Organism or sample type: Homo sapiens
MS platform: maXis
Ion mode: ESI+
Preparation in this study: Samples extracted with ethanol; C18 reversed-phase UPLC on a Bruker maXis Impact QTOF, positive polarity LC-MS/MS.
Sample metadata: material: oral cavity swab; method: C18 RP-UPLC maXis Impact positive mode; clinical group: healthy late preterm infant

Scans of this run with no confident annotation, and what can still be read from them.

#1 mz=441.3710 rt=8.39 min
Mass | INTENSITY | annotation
95.0871 | 24.2 | C7H11+
107.0860 | 32.8 | C8H11+
109.1026 | 44.5 | C8H13+
119.0843 | 27.6 | C9H11+
121.1011 | 31.0 | C9H13+
123.1171 | 33.9 | C9H15+
133.1008 | 27.4 | C10H13+
135.1178 | 51.3 | C10H15+
145.1012 | 23.2 | C11H13+
147.1167 | 26.5 | C11H15+
149.1319 | 28.8 | C11H17+
159.1143 | 32.6 | 
161.1327 | 33.9 | C12H17+
173.1324 | 42.3 | C13H17+
175.1492 | 33.7 | C13H19+
177.1633 | 24.9 | C13H21+
187.1491 | 25.6 | C14H19+
189.1619 | 20.7 | 
201.1637 | 35.1 | C15H21+
203.1804 | 21.6 | C15H23+
205.1932 | 21.8 | 
217.1606 | 20.3 | C15H21O+
405.3529 | 41.4 | C30H45+ loss of 2 H2O
423.3615 | 40.1 | C30H47O+ loss of H2O
438.5027 | 100.0 | 
439.3184 | 53.9 | 
439.5081 | 45.6 | 
441.3697 | 23.2 | C30H49O2+ (precursor)
What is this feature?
Composition C30H49O2+; not identified further.

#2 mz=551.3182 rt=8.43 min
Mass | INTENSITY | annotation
89.0601 | 0.8 | C4H9O2+
133.0856 | 1.6 | C6H13O3+
139.0025 | 1.3 | 
157.0142 | 2.3 | C6H5O5+
177.1137 | 1.9 | C8H17O4+
179.0692 | 0.8 | 
375.1815 | 0.8 | C19H28NaO6+
393.1923 | 0.9 | C19H30NaO7+
421.1812 | 1.1 | C20H30NaO8+
422.1897 | 0.8 | 
449.1981 | 1.3 | 
449.2493 | 10.2 | C23H38NaO7+
450.2547 | 1.6 | 
451.2667 | 5.5 | 
452.2752 | 1.2 | 
477.2443 | 9.4 | C24H38NaO8+ loss of C4H10O
478.2504 | 2.5 | 
493.2404 | 1.7 | C24H38NaO9+ loss of C4H10
494.2415 | 0.7 | 
495.2551 | 2.5 | C24H40NaO9+ loss of C4H8
496.2627 | 0.8 | 
549.2332 | 1.0 | 
549.3027 | 14.9 | 
549.3721 | 3.3 | 
551.3184 | 100.0 | C28H48NaO9+ (precursor)
Which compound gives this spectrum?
Best ion formula, uncertain: C28H48NaO9+. This ion alone may not settle the call.

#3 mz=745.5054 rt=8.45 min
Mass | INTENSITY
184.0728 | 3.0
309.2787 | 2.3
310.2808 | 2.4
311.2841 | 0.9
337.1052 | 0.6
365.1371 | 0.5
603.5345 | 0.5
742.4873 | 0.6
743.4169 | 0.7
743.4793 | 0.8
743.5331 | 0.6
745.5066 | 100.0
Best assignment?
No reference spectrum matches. Formula candidates: C38H75NaO10P+, score 0.22.

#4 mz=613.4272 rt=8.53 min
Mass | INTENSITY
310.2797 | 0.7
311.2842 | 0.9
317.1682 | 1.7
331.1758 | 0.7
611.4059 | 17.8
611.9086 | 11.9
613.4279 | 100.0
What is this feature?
Best ion formula, uncertain: C32H62NaO9+. This ion alone may not settle the call.

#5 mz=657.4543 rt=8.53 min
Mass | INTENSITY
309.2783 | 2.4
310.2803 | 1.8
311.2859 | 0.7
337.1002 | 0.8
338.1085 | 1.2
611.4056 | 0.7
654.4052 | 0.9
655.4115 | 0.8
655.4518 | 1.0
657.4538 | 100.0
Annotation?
Composition C34H66NaO10+; not identified further. A better scan would help confirm this.

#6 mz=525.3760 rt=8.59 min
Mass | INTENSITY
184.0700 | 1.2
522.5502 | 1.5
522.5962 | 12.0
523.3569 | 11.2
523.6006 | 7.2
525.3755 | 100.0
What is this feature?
Ion C28H54NaO7+, likely [M+Na]+ of C28H54O7; structure open.

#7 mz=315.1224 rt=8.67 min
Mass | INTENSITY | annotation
105.0340 | 33.1 | C7H5O+ benzoyl
149.0597 | 100.0 | C9H9O2+
150.0634 | 12.1 | 
Best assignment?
Likely Diethylene glycol dibenzoate, O=C(OCCOCCOC(=O)c1ccccc1)c1ccccc1 (C18H18O5, [M+H]+). A better scan would help confirm this.
Structure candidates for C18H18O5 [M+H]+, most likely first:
Diethylene glycol dibenzoate, O=C(OCCOCCOC(=O)c1ccccc1)c1ccccc1 (0.82)
something else (0.18)

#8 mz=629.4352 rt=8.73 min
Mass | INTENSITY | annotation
87.0462 | 4.8 | C4H7O2+
97.0662 | 10.9 | C6H9O+
99.0792 | 6.0 | C6H11O+
115.0754 | 100.0 | C6H11O2+
117.0917 | 12.5 | C6H13O2+
157.1006 | 6.8 | 
157.1221 | 10.2 | C9H17O2+
173.1164 | 8.6 | C9H17O3+
175.1326 | 7.4 | C9H19O3+
231.1535 | 5.9 | 
267.0129 | 9.1 | 
271.1888 | 4.6 | 
311.1829 | 12.4 | 
325.2015 | 5.4 | 
329.1907 | 7.8 | 
337.1022 | 4.7 | 
369.2274 | 9.3 | 
387.2336 | 17.2 | C18H36NaO7+
389.2447 | 4.4 | 
445.2773 | 13.8 | 
446.2654 | 5.0 | 
503.3179 | 10.7 | 
505.3336 | 4.6 | 
619.4011 | 6.1 | 
626.4094 | 10.6 | 
626.9063 | 4.5 | 
627.4451 | 18.0 | 
627.9150 | 5.8 | 
What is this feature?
Best ion formula, uncertain: C36H62NaO7+. A better scan would help confirm this.

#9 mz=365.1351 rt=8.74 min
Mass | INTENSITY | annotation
81.0731 | 12.1 | 
91.0562 | 9.9 | C7H7+
93.0706 | 5.6 | C7H9+
95.0861 | 19.4 | C7H11+
105.0708 | 12.0 | C8H9+
107.0866 | 13.6 | C8H11+
109.1026 | 11.6 | C8H13+
117.0711 | 10.3 | C9H9+
119.0846 | 10.5 | C9H11+
131.0856 | 12.1 | C10H11+
133.1015 | 26.1 | C10H13+
135.1162 | 5.6 | C10H15+
143.0873 | 7.2 | C11H11+
145.1017 | 50.2 | C11H13+
146.1079 | 4.9 | 
147.1166 | 19.4 | C11H15+
149.1321 | 4.7 | 
157.1010 | 10.6 | C12H13+
159.1179 | 46.5 | C12H15+
161.1320 | 7.1 | 
171.1161 | 4.8 | C13H15+
173.1313 | 12.5 | 
185.1308 | 7.3 | 
199.1474 | 10.3 | 
219.2072 | 4.6 | 
247.2437 | 6.3 | 
255.2100 | 4.7 | 
365.1357 | 100.0 | 
Identity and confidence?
Best ion formula, uncertain: C22H21O5+.

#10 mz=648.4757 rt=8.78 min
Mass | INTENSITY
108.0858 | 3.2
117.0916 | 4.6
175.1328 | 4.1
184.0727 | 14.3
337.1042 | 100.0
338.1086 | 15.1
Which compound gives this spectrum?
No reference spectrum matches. Formula candidates: C38H67NO5P+, score 0.11.

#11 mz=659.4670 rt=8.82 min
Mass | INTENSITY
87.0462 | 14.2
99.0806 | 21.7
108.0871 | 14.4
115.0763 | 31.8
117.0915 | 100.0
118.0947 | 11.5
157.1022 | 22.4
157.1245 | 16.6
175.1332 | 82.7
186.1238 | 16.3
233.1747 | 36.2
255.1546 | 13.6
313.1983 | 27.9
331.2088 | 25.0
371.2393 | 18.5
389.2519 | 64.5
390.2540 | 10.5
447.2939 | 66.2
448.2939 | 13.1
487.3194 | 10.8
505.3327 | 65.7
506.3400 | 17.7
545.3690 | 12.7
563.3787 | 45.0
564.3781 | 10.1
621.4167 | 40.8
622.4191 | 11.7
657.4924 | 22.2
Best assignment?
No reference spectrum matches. Formula candidates: C43H63O5+, score 0.15. Low-mass fragments fit 87.0462 C4H7O2+.

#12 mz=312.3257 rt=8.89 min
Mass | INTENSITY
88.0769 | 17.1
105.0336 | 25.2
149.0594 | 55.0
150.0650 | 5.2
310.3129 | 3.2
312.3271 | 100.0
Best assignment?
Composition C20H42NO+; not identified further. A better scan would help confirm this.

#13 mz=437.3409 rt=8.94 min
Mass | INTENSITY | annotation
109.1005 | 3.6 | C8H13+
121.1019 | 3.2 | C9H13+
123.1170 | 3.2 | C9H15+
133.1021 | 1.9 | C10H13+
135.1160 | 5.1 | C10H15+
137.1298 | 2.0 | 
147.1170 | 2.7 | C11H15+
149.0955 | 6.5 | C10H13O+
149.1311 | 2.6 | 
159.1188 | 2.0 | C12H15+
161.1327 | 1.9 | C12H17+
163.1104 | 2.1 | 
171.1168 | 1.9 | C13H15+
173.1316 | 3.2 | C13H17+
175.1477 | 2.4 | C13H19+
177.1613 | 3.4 | 
187.1495 | 1.7 | C14H19+
189.1639 | 4.8 | C14H21+
191.1783 | 4.0 | C14H23+
215.1805 | 2.8 | C16H23+
233.1881 | 5.3 | 
235.1689 | 6.7 | C15H23O2+
261.2195 | 1.8 | C18H29O+
285.2209 | 1.8 | C20H29O+
287.2361 | 9.9 | C20H31O+
419.3265 | 1.9 | 
423.3652 | 4.8 | 
437.3409 | 100.0 | C30H45O2+ (precursor)
What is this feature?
Composition C30H45O2+; not identified further. A better scan would help confirm this.
Structure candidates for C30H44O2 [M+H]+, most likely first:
CC1CCC2(C)CCC3(C)C(=CC(=O)C4C5(C)C=CC(=O)C(C)(C)C5CCC43C)C2C1C (in silico) (0.08)
CC1(C)CCC2(C)CCC3(C)C(=CC(=O)C4C5(C)C=CC(=O)C(C)(C)C5CCC43C)C2C1 (in silico) (0.05)
something else (0.87)

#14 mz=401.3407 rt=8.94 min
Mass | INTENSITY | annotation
81.0723 | 7.3 | 
95.0866 | 26.9 | C7H11+
97.1040 | 4.5 | 
107.0854 | 6.9 | C8H11+
109.1021 | 8.5 | C8H13+
116.9715 | 4.5 | 
119.0835 | 4.7 | 
131.0857 | 5.5 | C10H11+
133.1008 | 9.2 | C10H13+
135.1156 | 7.6 | C10H15+
145.1003 | 10.6 | C11H13+
147.1164 | 7.8 | C11H15+
149.1379 | 5.5 | 
157.1005 | 14.3 | C12H13+
159.1179 | 10.3 | C12H15+
161.1301 | 7.4 | 
163.1093 | 7.5 | 
171.1169 | 6.0 | C13H15+
175.1112 | 22.6 | C12H15O+
189.1273 | 4.7 | C13H17O+
239.1767 | 4.8 | 
253.1906 | 4.7 | 
291.2704 | 6.2 | C20H35O+
365.3191 | 11.1 | C27H41+ loss of 2 H2O
383.3305 | 28.6 | C27H43O+ loss of H2O
384.3321 | 9.5 | 
399.3069 | 39.4 | 
401.3404 | 100.0 | C27H45O2+ (precursor)
What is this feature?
Ion C27H45O2+, likely [M+H]+ of C27H44O2; structure open. A better scan would help confirm this.
Structure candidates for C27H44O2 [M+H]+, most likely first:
7-Oxocholesterol, CC(C)CCCC(C)C1CCC2C3C(=O)C=C4CC(O)CCC4(C)C3CCC12C (0.46)
CC(C)CCCC(C)C1CC(O)C2C3CC=C4CC(=O)CCC4(C)C3CCC12C (0.09)
CC(C)CCCC(C)C1CCC2C3=C(C(=O)CC21C)C1(C)CCC(O)CC1CC3 (0.05)
CC(C)CCCC(C)C1CCC2C3C(=O)C=C4CCCC(O)C4(C)C3CCC12C (0.03)
something else (0.37)

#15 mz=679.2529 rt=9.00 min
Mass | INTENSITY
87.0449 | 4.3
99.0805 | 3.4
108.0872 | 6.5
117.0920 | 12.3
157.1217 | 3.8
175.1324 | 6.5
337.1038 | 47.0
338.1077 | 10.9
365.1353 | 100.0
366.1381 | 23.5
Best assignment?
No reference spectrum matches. Formula: undetermined.

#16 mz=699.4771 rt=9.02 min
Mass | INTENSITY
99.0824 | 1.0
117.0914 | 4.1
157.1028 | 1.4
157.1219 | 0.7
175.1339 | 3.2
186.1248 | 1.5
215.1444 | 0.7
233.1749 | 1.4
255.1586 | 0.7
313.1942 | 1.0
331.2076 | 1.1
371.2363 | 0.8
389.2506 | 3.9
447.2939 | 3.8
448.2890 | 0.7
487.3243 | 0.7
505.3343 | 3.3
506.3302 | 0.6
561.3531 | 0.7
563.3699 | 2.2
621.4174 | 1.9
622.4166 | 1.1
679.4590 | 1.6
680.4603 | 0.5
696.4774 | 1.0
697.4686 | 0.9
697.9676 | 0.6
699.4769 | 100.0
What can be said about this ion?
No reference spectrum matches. Formula candidates: C42H68O6P+, score 0.10.

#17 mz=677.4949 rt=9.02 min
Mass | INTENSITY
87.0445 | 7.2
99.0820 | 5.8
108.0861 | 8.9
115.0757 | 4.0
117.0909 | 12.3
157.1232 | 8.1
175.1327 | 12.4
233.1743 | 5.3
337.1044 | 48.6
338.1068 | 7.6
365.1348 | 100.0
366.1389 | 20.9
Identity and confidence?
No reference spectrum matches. Formula candidates: C40H70O6P+, score 0.11. Low-mass fragments fit 87.0445 C4H7O2+.

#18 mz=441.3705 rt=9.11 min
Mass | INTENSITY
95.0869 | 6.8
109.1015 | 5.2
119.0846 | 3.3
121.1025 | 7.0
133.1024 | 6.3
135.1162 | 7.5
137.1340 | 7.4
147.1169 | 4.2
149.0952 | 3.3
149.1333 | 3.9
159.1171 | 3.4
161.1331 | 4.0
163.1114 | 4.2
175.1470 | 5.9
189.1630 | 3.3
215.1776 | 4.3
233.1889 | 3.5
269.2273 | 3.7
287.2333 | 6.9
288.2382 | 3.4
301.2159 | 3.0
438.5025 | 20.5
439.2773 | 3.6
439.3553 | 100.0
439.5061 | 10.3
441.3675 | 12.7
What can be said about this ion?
Ion C30H49O2+, likely [M+H]+ of C30H48O2; structure open.

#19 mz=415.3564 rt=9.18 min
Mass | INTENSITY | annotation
81.0735 | 4.2 | 
95.0850 | 9.7 | C7H11+
97.1026 | 6.8 | C7H13+
107.0857 | 10.1 | C8H11+
109.1004 | 7.3 | C8H13+
121.1052 | 5.2 | 
123.1169 | 4.5 | C9H15+
133.1018 | 4.9 | C10H13+
135.0784 | 4.1 | 
135.1185 | 7.0 | C10H15+
137.1348 | 3.7 | C10H17+
145.1032 | 3.9 | C11H13+
149.0959 | 4.6 | C10H13O+
157.0991 | 4.8 | 
159.1162 | 15.0 | C12H15+
161.0960 | 4.4 | C11H13O+
173.1306 | 5.3 | 
175.1111 | 17.1 | C12H15O+
191.1439 | 4.0 | C13H19O+
201.1282 | 3.7 | C14H17O+
271.2055 | 4.5 | C19H27O+
272.2087 | 3.7 | 
379.3382 | 8.0 | C28H43+ loss of 2 H2O
380.3390 | 3.8 | 
397.3455 | 19.1 | C28H45O+ loss of H2O
398.3462 | 5.6 | 
413.3233 | 5.4 | 
415.3580 | 100.0 | C28H47O2+ (precursor)
Best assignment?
Ion C28H47O2+, likely [M+H]+ of C28H46O2; structure open.
Structure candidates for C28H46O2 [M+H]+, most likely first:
CC(C)C(C)CCC(C)C1CCC2C3C(C=O)=C4CC(O)CCC4(C)C3CCC12C (0.15)
7-Ketocampesterol, CC(C)C(C)CCC(C)C1CCC2C3C(=O)C=C4CC(O)CCC4(C)C3CCC12C (0.14)
CC(CCCC(C)(C)C)C1CCC2C3C(=O)C=C4CC(O)CCC4(C)C3CCC12C (0.09)
CCC(CCCC1CCC2C3C(=O)C=C4CC(O)CCC4(C)C3CCC12C)C(C)C (0.08)
something else (0.54)
